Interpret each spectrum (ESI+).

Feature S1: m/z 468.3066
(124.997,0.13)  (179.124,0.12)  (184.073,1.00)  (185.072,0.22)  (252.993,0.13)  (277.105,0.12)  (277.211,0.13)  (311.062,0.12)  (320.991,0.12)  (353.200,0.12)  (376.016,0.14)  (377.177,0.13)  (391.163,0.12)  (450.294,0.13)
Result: Tentative composition C22H47NO7P+. Much of the strong signal is not assigned to this ion. Elutes at 8.0 min.

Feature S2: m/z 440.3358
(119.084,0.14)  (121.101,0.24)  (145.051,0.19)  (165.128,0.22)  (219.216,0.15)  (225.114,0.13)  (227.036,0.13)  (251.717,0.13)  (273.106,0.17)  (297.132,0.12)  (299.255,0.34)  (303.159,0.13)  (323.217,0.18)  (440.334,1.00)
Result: Tentative composition C25H46NO5+. Much of the strong signal is not assigned to this ion. Elutes at 8.3 min.

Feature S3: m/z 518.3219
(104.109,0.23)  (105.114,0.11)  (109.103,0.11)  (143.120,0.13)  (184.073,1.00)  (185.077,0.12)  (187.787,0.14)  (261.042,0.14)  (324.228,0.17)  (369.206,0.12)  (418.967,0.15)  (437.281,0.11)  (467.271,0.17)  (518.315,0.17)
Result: Tentative composition C26H49NO7P+. Elutes at 8.4 min.

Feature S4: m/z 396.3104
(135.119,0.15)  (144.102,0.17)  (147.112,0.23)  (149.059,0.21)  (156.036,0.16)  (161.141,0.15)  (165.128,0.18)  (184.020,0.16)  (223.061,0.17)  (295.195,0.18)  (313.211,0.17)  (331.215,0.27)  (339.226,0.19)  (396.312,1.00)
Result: Tentative composition C23H42NO4+. Much of the strong signal is not assigned to this ion. Elutes at 8.4 min.

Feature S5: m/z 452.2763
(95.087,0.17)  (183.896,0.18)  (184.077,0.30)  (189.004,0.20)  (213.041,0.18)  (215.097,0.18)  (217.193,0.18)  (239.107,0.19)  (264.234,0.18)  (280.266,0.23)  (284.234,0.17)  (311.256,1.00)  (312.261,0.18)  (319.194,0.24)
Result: Tentative composition C21H43NO7P+. Elutes at 8.4 min.

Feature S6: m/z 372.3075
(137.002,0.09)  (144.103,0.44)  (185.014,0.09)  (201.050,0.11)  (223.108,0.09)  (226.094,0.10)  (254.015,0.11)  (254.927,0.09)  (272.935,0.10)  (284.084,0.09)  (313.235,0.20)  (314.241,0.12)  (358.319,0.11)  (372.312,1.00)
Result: Tentative composition C21H42NO4+. This scan alone may not settle the call. Elutes at 8.6 min.

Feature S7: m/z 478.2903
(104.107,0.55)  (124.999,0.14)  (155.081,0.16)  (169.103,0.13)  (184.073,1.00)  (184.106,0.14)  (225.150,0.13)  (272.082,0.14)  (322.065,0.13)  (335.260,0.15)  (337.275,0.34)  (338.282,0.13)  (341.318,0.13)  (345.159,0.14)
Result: Tentative composition C23H45NO7P+. Elutes at 8.7 min.

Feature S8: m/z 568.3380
(104.111,0.12)  (129.097,0.10)  (184.073,1.00)[C5H15NO4P+]  (215.016,0.11)  (292.008,0.10)  (299.254,0.10)  (305.173,0.10)[C18H25O4+]  (308.065,0.11)[C14H15NO5P+]  (325.172,0.10)  (371.137,0.10)  (373.238,0.10)[C23H33O4+ (loss of C7H18NO3P)]  (388.052,0.16)  (471.178,0.10)  (549.646,0.10)
Result: Tentative composition C30H51NO7P+. Elutes at 8.8 min.

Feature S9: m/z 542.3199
(104.106,0.18)[C5H14NO+]  (125.000,0.03)  (146.979,0.04)  (166.063,0.02)  (184.073,1.00)  (185.075,0.03)  (258.109,0.02)  (337.273,0.02)  (361.274,0.02)  (483.246,0.14)[C23H41NaO7P+ (loss of C3H9N)]  (484.251,0.04)  (526.328,0.04)  (527.325,0.01)  (542.320,0.03)[C26H50NNaO7P+ (precursor)]
Result: Tentative composition C26H50NNaO7P+. Class: Glycerophospholipids. Elutes at 8.8 min.

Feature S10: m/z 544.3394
(104.106,0.22)[C5H14NO+]  (124.999,0.09)[C2H6O4P+]  (133.097,0.02)  (136.932,0.02)  (146.981,0.02)  (166.060,0.03)  (184.073,1.00)[C5H15NO4P+]  (185.076,0.09)  (258.105,0.02)  (361.274,0.02)  (483.251,0.04)  (526.325,0.05)[C28H49NO6P+ (loss of H2O)]  (527.325,0.02)  (544.339,0.14)[C28H51NO7P+ (precursor)]
Result: Probably LPC 20:4, C28H50NO7P, as [M+H]+. Elutes at 8.9 min.

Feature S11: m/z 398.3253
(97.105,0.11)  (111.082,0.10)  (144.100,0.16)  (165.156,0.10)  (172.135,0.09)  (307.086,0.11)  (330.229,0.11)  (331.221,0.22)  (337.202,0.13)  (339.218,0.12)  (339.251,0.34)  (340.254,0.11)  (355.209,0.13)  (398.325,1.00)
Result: Tentative composition C23H44NO4+. Elutes at 8.9 min.

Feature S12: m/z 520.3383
(104.106,0.13)[C5H14NO+]  (125.000,0.02)  (146.980,0.09)  (166.063,0.04)  (184.073,1.00)[C5H15NO4P+]  (185.074,0.05)  (186.076,0.03)  (258.111,0.02)  (313.273,0.11)[C19H37O3+]  (337.276,0.03)  (459.251,0.05)  (460.258,0.04)  (502.331,0.04)  (520.339,0.13)[C26H51NO7P+ (precursor)]
Result: A weak lead: LPC 18:2, C26H50NO7P, [M+H]+. Elutes at 9.0 min.

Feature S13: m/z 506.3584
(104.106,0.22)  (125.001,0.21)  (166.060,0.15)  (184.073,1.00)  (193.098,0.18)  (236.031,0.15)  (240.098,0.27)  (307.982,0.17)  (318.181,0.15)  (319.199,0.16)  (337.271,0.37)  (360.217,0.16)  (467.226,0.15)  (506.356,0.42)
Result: Tentative composition C26H53NO6P+. Much of the strong signal is not assigned to this ion. Elutes at 9.0 min.

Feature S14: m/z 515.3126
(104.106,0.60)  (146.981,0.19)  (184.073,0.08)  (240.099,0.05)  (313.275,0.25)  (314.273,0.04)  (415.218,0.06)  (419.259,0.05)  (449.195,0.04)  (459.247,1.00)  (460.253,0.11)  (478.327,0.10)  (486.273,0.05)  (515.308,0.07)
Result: Losses from the precursor: C4H8 to 459.247. By mass alone: 104.106 C5H14NO+. Commonly read as 104.106 (choline), though other structures fit. Elutes at 9.2 min.

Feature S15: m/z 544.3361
(104.106,0.49)[C5H14NO+]  (125.004,0.08)  (145.911,0.06)  (146.981,0.38)[C2H5NaO4P+]  (163.010,0.10)  (184.078,0.07)  (339.292,0.30)[C24H37N+•]  (340.228,0.05)  (340.292,0.12)  (441.233,0.11)[C21H39NaO6P+ (loss of C5H13NO)]  (485.263,1.00)[C23H43NaO7P+ (loss of C3H9N)]  (486.264,0.49)  (487.271,0.07)  (544.335,0.21)[C26H52NNaO7P+ (precursor)]
Result: Ion C26H52NNaO7P+, likely [M+Na]+ of C26H52NO7P; structure open. Elutes at 9.4 min.

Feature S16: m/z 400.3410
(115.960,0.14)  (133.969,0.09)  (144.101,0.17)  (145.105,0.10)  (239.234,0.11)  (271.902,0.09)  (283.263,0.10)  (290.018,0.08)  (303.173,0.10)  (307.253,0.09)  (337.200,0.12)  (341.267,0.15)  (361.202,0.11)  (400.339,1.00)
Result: Composition C23H46NO4+; not identified further. Elutes at 9.5 min.

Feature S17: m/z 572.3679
(104.105,0.28)  (166.064,0.12)[C12H8N+]  (184.073,1.00)[C5H15NO4P+]  (185.075,0.12)  (216.888,0.11)  (258.107,0.13)[C8H21NO6P+]  (282.144,0.13)[C11H25NO5P+]  (287.047,0.11)  (313.215,0.14)  (330.975,0.11)  (336.141,0.13)  (359.240,0.13)  (422.216,0.11)  (572.376,0.15)
Result: Tentative composition C30H55NO7P+. Elutes at 9.6 min.

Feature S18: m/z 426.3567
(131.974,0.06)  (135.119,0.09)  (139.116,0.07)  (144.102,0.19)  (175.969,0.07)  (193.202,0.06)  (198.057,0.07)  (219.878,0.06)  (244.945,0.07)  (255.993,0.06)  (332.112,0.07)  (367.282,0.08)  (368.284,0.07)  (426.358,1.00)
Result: Tentative composition C25H48NO4+. Elutes at 9.8 min.

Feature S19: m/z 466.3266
(124.999,0.09)[C2H6O4P+]  (140.067,0.09)  (155.010,0.12)[C3H8O5P+]  (246.987,0.09)  (294.012,0.10)  (294.314,1.00)[C20H40N+ (loss of C3H9O6P)]  (295.320,0.12)  (312.326,0.20)[C20H42NO+ (loss of C3H7O5P)]  (313.326,0.19)  (350.367,0.13)  (404.176,0.09)  (423.970,0.12)  (464.321,0.11)  (466.323,0.11)
Result: Tentative composition C23H49NO6P+. Class: Glycerophospholipids. Elutes at 10.3 min.

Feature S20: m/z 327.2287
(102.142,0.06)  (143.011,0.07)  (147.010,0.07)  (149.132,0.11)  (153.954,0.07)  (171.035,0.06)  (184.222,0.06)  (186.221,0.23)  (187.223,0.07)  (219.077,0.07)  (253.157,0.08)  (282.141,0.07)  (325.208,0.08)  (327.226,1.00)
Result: By mass alone: 149.132 C11H17+. Elutes at 10.4 min.

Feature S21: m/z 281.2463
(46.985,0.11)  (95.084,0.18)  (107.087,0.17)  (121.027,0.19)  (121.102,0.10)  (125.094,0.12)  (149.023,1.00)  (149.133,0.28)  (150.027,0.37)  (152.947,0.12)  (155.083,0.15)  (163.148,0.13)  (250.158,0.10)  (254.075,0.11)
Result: Tentative composition C18H33O2+. Much of the strong signal is not assigned to this ion. Elutes at 10.5 min.

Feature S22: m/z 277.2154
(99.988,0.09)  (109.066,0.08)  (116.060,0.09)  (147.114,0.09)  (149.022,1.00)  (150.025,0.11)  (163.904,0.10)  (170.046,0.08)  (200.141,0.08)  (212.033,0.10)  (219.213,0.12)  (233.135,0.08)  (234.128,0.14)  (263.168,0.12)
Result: Tentative composition C18H29O2+. Much of the strong signal is not assigned to this ion. Elutes at 10.7 min.

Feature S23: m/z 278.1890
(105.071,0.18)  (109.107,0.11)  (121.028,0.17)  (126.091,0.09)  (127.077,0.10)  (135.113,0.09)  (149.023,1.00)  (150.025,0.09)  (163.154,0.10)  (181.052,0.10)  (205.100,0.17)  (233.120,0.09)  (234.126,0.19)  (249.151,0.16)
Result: No confident match or formula. Elutes at 10.8 min.

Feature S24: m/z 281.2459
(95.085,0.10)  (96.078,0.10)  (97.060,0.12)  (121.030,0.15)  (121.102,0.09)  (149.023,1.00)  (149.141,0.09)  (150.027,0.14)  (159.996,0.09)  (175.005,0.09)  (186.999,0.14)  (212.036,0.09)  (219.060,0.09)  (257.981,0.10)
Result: Tentative composition C18H33O2+. This scan alone may not settle the call. Much of the strong signal is not assigned to this ion. Elutes at 10.9 min.

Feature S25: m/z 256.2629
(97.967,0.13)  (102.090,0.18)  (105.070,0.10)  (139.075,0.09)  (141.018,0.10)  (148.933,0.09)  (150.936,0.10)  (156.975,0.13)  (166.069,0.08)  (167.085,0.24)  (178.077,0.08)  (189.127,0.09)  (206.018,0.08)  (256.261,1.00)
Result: Tentative composition C16H34NO+. Elutes at 11.3 min.

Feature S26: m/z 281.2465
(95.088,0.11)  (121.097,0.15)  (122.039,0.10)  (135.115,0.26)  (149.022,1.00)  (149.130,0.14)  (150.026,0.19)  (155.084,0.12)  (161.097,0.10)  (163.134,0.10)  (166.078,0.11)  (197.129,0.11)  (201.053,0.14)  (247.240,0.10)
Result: Not annotated. Elutes at 11.4 min.

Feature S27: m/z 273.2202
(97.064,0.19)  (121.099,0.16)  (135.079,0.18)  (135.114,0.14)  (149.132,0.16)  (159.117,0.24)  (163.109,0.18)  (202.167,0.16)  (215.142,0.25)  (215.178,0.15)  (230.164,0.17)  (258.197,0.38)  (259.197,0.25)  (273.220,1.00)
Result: By mass alone: 159.117 C12H15+, 149.132 C11H17+. Elutes at 11.6 min.

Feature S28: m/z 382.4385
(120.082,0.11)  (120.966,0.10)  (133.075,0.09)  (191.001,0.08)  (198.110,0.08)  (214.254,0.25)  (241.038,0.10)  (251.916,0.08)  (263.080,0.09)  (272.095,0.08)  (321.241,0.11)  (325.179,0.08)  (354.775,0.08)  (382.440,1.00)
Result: Tentative composition C26H56N+. This scan alone may not settle the call. Elutes at 12.1 min.

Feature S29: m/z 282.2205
(106.067,0.07)  (121.101,0.08)[C9H13+ (loss of C11H15N)]  (134.096,1.00)[C9H12N+ (loss of C11H16)]  (135.098,0.14)  (141.066,0.08)  (149.127,0.06)  (170.990,0.07)  (172.869,0.08)  (210.126,0.14)[C15H16N+ (loss of C5H12)]  (211.135,0.15)[C15H17N+•]  (233.892,0.07)  (247.055,0.06)  (280.258,0.07)  (282.222,0.83)[C20H28N+ (precursor)]
Result: Tentative composition C20H28N+. Elutes at 12.2 min.
Possible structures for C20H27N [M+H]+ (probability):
- N-phenyl-4-(2,4,4-trimethylpentan-2-yl)aniline, CC(C)(C)CC(C)(C)c1ccc(Nc2ccccc2)cc1 0.30
- DBDPA, CC(C)(C)c1ccc(Nc2ccc(C(C)(C)C)cc2)cc1 0.10
- other 0.60

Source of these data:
Source: Homo sapiens
Instrument: maXis
Preparation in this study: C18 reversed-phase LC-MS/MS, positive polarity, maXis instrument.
Material: stool
Method: C18 LC-MS/MS, positive mode, maXis
Clinical group: inflammatory bowel disease
Dataset: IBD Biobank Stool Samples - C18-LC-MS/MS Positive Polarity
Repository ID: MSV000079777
